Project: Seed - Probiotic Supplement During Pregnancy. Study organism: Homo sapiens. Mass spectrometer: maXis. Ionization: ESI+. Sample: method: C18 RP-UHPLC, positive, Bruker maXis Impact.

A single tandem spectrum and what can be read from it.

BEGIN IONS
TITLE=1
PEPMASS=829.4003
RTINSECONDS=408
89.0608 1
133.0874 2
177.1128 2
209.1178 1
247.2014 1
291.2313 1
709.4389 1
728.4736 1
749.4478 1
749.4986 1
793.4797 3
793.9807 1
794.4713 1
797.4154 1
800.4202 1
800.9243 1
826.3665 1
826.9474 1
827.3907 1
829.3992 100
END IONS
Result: Precursor loses SO3 to 749.4478. By mass alone: 89.0608 C4H9O2+. No formula scored well. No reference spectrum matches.
